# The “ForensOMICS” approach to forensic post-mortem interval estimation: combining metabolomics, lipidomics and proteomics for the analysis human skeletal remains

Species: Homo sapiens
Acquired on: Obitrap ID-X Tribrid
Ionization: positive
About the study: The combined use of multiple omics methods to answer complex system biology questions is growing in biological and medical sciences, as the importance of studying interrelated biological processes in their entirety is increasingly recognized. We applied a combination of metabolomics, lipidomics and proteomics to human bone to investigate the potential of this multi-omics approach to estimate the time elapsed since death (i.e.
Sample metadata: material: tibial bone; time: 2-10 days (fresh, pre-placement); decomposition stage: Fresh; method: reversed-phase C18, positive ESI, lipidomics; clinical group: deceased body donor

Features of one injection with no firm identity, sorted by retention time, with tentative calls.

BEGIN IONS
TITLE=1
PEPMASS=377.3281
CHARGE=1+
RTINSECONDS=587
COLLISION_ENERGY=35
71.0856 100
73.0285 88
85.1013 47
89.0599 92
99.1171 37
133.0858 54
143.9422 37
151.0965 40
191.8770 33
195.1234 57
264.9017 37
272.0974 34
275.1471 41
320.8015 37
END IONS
Best ion formula, uncertain: C21H45O5+. (p = 0.56).
Assigned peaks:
- m/z 71.0856 C5H11+
- m/z 73.0285 C3H5O2+
- m/z 85.1013 C6H13+
- m/z 99.1171 C7H15+
- m/z 151.0965 C6H15O4+
- m/z 195.1234 C8H19O5+ loss of C13H26
Ranked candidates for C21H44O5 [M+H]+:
- 2-[2-[2-(2-tridecoxyethoxy)ethoxy]ethoxy]ethanol, CCCCCCCCCCCCCOCCOCCOCCOCCO: 0.29
- none of these: 0.71

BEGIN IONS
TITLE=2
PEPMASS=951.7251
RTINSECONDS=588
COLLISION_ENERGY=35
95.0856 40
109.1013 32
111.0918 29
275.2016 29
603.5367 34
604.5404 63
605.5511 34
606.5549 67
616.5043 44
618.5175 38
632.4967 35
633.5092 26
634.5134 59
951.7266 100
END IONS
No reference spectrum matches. Formula: undetermined. By mass alone: 111.0918 C6H11N2+, 109.1013 C8H13+, 95.0856 C7H11+. The spectrum may be mixed.

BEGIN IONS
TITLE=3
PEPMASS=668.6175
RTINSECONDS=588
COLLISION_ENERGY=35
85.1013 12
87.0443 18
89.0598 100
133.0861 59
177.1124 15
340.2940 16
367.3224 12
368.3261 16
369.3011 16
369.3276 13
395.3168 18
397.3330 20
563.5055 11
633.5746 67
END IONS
Best ion formula, uncertain: C41H82NO5+. The spectrum may be mixed.
Assigned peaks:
- m/z 85.1013 C6H13+
- m/z 87.0443 C4H7O2+
- m/z 367.3224 C23H43O3+
- m/z 369.3011 C22H41O4+
- m/z 397.3330 C24H45O4+
